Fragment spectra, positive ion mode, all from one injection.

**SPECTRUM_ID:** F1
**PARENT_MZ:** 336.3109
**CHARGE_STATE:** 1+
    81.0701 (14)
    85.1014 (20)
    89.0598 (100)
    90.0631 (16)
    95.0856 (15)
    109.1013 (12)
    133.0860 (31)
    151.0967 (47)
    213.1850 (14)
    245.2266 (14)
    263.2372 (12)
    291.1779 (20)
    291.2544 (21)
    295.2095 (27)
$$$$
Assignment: Tentatively Triethylene Glycol Monododecyl Ether, CCCCCCCCCCCCOCCOCCOCCO or a related isomer (C18H38O4, [M+NH4]+). tR 10.5 min.
Chance of each structure for C18H38O4 [M+NH4]+: Triethylene Glycol Monododecyl Ether, CCCCCCCCCCCCOCCOCCOCCO, p=0.52; other, p=0.48
Annotated peaks: 81.0701 C6H9+; 85.1014 C6H13+; 95.0856 C7H11+; 109.1013 C8H13+; 151.0967 C6H15O4+

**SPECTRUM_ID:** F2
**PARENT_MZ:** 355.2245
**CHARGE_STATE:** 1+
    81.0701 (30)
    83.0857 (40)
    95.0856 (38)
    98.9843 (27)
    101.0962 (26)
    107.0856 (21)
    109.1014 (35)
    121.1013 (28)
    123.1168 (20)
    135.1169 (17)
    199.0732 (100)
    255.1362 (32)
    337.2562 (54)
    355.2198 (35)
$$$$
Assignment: Tentative composition C16H36O6P+. This spectrum alone may not be enough to confirm it. tR 10.5 min.
Annotated peaks: 81.0701 C6H9+; 83.0857 C6H11+; 95.0856 C7H11+; 98.9843 H4O4P+; 101.0962 C6H13O+; 107.0856 C8H11+; 109.1014 C8H13+; 121.1013 C9H13+; 123.1168 C9H15+; 135.1169 C10H15+; 199.0732 C6H16O5P+; 255.1362 C10H24O5P+

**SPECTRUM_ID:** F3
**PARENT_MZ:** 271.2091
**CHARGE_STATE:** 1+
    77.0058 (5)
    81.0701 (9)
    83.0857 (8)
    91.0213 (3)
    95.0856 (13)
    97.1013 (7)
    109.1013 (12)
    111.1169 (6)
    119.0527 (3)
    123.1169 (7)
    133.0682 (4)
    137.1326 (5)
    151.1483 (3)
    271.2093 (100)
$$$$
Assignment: Ion C16H31OS+, likely [M+H]+ of C16H30OS; structure open. tR 10.5 min.
Annotated peaks: 77.0058 C2H5OS+; 81.0701 C6H9+; 83.0857 C6H11+; 91.0213 C3H7OS+; 95.0856 C7H11+; 97.1013 C7H13+; 109.1013 C8H13+; 111.1169 C8H15+; 119.0527 C5H11OS+; 123.1169 C9H15+; 133.0682 C6H13OS+; 137.1326 C10H17+; 151.1483 C11H19+; 271.2093 C16H31OS+ precursor

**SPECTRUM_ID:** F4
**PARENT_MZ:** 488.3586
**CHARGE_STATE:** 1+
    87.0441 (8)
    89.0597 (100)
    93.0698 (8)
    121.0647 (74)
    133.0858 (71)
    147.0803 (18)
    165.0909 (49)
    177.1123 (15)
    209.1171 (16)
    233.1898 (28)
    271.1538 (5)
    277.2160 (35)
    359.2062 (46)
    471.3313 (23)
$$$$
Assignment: [M+NH4]+ of C26H46O7, probably CC(C)(C)CC(C)(C)c1ccc(OCCOCCOCCOCCOCCOCCO)cc1. tR 10.5 min.
Chance of each structure for C26H46O7 [M+NH4]+: CC(C)(C)CC(C)(C)c1ccc(OCCOCCOCCOCCOCCOCCO)cc1, p=0.78; other, p=0.22
Annotated peaks: 87.0441 C4H7O2+; 93.0698 C7H9+; 121.0647 C8H9O+; 147.0803 C10H11O+; 165.0909 C10H13O2+; 209.1171 C12H17O3+; 233.1898 C16H25O+; 271.1538 C14H23O5+; 359.2062 C18H31O7+; 471.3313 C26H47O7+

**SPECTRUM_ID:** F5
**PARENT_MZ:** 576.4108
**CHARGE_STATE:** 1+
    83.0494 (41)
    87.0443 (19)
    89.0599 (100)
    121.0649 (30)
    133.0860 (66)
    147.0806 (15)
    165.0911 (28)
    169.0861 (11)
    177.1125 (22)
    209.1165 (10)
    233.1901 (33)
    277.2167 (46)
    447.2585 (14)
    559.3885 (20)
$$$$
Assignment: Tentatively Anapoe-X-114, CC(C)(C)CC(C)(C)c1ccc(OCCOCCOCCOCCOCCOCCOCCOCCO)cc1 (C30H54O9, [M+NH4]+). tR 10.5 min.
Chance of each structure for C30H54O9 [M+NH4]+: Anapoe-X-114, CC(C)(C)CC(C)(C)c1ccc(OCCOCCOCCOCCOCCOCCOCCOCCO)cc1, p=0.50; CCCCCCCCc1ccc(OCCOCCOCCOCCOCCOCCOCCOCCO)cc1, p=0.11; other, p=0.39
Annotated peaks: 83.0494 C5H7O+; 87.0443 C4H7O2+; 89.0599 C4H9O2+; 121.0649 C8H9O+; 133.0860 C6H13O3+; 147.0806 C10H11O+; 165.0911 C10H13O2+; 169.0861 C9H13O3+; 177.1125 C8H17O4+; 209.1165 C12H17O3+; 233.1901 C16H25O+; 277.2167 C18H29O2+; 447.2585 C22H39O9+

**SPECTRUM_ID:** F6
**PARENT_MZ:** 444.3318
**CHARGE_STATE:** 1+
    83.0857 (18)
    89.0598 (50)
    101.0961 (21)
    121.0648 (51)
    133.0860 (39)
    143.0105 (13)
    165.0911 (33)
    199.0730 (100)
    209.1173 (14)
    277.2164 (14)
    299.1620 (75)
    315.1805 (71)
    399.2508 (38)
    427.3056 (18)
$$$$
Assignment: Composition C24H46NO6+; not identified further. Class: Benzene and substituted derivatives. tR 10.5 min.
Annotated peaks: 83.0857 C6H11+; 101.0961 C6H13O+; 121.0648 C8H9O+; 165.0911 C10H13O2+; 209.1173 C12H17O3+; 315.1805 C16H27O6+; 427.3056 C24H43O6+

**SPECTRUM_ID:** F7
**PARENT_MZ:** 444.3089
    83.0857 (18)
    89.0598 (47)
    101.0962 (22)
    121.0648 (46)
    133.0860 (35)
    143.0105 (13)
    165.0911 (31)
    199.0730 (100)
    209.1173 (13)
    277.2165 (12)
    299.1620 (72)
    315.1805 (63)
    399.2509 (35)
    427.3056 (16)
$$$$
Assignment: Tentative composition C20H47NO7P+. A better scan would help confirm this. tR 10.5 min.
Annotated peaks: 83.0857 C6H11+; 89.0598 C4H9O2+; 101.0962 C6H13O+; 121.0648 C8H9O+; 133.0860 C6H13O3+; 143.0105 C2H8O5P+; 165.0911 C10H13O2+; 199.0730 C6H16O5P+; 209.1173 C12H17O3+; 277.2165 C18H29O2+; 299.1620 C12H28O6P+; 399.2509 C18H40O7P+

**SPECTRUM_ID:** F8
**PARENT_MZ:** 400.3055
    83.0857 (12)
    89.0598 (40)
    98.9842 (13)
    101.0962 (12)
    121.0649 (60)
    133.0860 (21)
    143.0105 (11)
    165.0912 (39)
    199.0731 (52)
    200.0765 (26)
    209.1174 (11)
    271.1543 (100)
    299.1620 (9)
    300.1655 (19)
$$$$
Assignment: Tentatively Triton X-45(n=4), CC(C)(C)CC(C)(C)c1ccc(OCCOCCOCCOCCO)cc1 or a related isomer (C22H38O5, [M+NH4]+). tR 10.5 min.
Chance of each structure for C22H38O5 [M+NH4]+: Triton X-45(n=4), CC(C)(C)CC(C)(C)c1ccc(OCCOCCOCCOCCO)cc1, p=0.35; other, p=0.65
Annotated peaks: 83.0857 C6H11+; 101.0962 C6H13O+; 121.0649 C8H9O+; 165.0912 C10H13O2+; 209.1174 C12H17O3+; 271.1543 C14H23O5+

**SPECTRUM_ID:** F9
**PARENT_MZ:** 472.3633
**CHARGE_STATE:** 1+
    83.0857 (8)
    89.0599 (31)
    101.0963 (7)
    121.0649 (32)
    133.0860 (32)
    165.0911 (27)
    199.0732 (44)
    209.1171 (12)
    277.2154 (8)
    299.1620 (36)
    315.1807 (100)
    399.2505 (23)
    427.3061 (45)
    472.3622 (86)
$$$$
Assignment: Ion C26H50NO6+, likely [M+NH4]+ of C26H46O6; structure open. Class: Benzene and substituted derivatives. tR 10.5 min.
Chance of each structure for C26H46O6 [M+NH4]+: CCOCCOCCOCCOCCOCCOc1ccc(C(C)(C)CC(C)(C)C)cc1, p=0.11; CCCCCCCC(C)(C)c1ccc(OCCOCCOCCOCCOCCO)cc1 (in silico), p=0.03; other, p=0.86
Annotated peaks: 83.0857 C6H11+; 101.0963 C6H13O+; 121.0649 C8H9O+; 165.0911 C10H13O2+; 209.1171 C12H17O3+; 315.1807 C16H27O6+; 427.3061 C24H43O6+; 472.3622 C26H50NO6+ precursor

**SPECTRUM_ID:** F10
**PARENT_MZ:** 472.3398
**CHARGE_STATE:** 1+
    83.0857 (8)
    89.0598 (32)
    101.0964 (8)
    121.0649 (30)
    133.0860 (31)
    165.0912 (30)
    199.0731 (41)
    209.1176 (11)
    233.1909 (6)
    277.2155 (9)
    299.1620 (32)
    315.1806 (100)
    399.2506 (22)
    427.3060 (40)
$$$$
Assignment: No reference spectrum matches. Formula: undetermined. By mass alone: 165.0912 C10H13O2+, 133.0860 C6H13O3+, 121.0649 C8H9O+, 101.0964 C6H13O+, 89.0598 C4H9O2+, 83.0857 C6H11+. Often a marker: 133.0860 (polyethylene glycol unit), 89.0598 (polyethylene glycol unit); isomers are possible. tR 10.5 min.

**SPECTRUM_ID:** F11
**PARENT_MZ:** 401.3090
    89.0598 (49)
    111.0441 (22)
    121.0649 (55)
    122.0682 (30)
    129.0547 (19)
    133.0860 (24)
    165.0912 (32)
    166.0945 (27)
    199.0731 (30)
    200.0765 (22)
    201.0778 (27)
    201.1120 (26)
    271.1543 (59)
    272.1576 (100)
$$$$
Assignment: Ion C22H42NO5+, likely [M+NH4]+ of C22H38O5; structure open. The selected precursor is its M+1 isotope peak. tR 10.5 min.

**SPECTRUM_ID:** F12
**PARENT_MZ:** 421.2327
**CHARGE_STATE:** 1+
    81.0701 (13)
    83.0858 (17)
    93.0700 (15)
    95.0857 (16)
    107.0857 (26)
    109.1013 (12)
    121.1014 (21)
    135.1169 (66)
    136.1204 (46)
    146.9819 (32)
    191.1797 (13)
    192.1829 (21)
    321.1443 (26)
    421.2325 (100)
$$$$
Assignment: [M+Na]+ of C18H39O7P, probably Tri(butoxyethyl)phosphate, CCCCOCCOP(=O)(OCCOCCCC)OCCOCCCC. Class: Organic phosphoric acids and derivatives. A better scan would help confirm this. tR 10.5 min.
Chance of each structure for C18H39O7P [M+Na]+: Tri(butoxyethyl)phosphate, CCCCOCCOP(=O)(OCCOCCCC)OCCOCCCC, p=0.73; tris(6-hydroxyhexyl) phosphate, O=P(OCCCCCCO)(OCCCCCCO)OCCCCCCO, p=0.05; tris[2-(2-methylpropoxy)ethyl] phosphate, CC(C)COCCOP(=O)(OCCOCC(C)C)OCCOCC(C)C, p=0.05; other, p=0.17
Annotated peaks: 81.0701 C6H9+; 83.0858 C6H11+; 93.0700 C7H9+; 95.0857 C7H11+; 107.0857 C8H11+; 109.1013 C8H13+; 121.1014 C9H13+; 135.1169 C10H15+; 146.9819 C2H5NaO4P+; 191.1797 C14H23+; 321.1443 C12H27NaO6P+; 421.2325 C18H39NaO7P+ precursor

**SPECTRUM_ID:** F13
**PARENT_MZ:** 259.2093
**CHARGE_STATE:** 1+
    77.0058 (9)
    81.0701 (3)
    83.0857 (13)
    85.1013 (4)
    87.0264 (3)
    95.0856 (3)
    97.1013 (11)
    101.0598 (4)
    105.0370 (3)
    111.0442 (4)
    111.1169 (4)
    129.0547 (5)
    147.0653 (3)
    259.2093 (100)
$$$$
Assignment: Ion C15H31OS+, likely [M+H]+ of C15H30OS; structure open. tR 10.6 min.
Annotated peaks: 77.0058 C2H5OS+; 81.0701 C6H9+; 83.0857 C6H11+; 85.1013 C6H13+; 87.0264 C4H7S+; 95.0856 C7H11+; 97.1013 C7H13+; 105.0370 C4H9OS+; 111.1169 C8H15+; 259.2093 C15H31OS+ precursor

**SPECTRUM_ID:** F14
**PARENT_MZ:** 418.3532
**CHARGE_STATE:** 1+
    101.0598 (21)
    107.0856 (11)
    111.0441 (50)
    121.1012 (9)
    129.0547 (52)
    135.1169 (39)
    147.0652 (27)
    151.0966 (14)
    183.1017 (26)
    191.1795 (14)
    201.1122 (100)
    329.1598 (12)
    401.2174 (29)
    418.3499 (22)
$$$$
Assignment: Tentative composition C23H48NO5+. This ion alone may not settle the call. tR 10.6 min.
Annotated peaks: 101.0598 C5H9O2+; 107.0856 C8H11+; 111.0441 C6H7O2+; 121.1012 C9H13+; 129.0547 C6H9O3+; 135.1169 C10H15+; 147.0652 C6H11O4+; 151.0966 C6H15O4+; 183.1017 C10H15O3+; 191.1795 C14H23+; 201.1122 C10H17O4+; 418.3499 C23H48NO5+ precursor

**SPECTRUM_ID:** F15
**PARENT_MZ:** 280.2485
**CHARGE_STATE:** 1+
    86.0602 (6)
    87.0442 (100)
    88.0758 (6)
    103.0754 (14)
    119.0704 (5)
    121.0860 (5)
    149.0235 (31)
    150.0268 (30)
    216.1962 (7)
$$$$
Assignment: Tentative composition C14H34NO4+. This spectrum alone may not be enough to confirm it. tR 10.6 min.
Chance of each structure for C14H30O4 [M+NH4]+: 2-[2-(2-octoxyethoxy)ethoxy]ethanol, CCCCCCCCOCCOCCOCCO, p=0.31; other, p=0.69
Annotated peaks: 87.0442 C4H7O2+; 103.0754 C5H11O2+; 119.0704 C5H11O3+; 121.0860 C5H13O3+; 216.1962 C12H26NO2+

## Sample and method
Source given for the study: environmental samples
Acquired on: Q Exactive
Study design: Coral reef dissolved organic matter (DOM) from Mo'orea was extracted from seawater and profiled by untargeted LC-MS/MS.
Method: Q Exactive LC-MS/MS, PPL extract
Material: seawater DOM (PPL extract)
Setting: coral reef, Mo'orea
Data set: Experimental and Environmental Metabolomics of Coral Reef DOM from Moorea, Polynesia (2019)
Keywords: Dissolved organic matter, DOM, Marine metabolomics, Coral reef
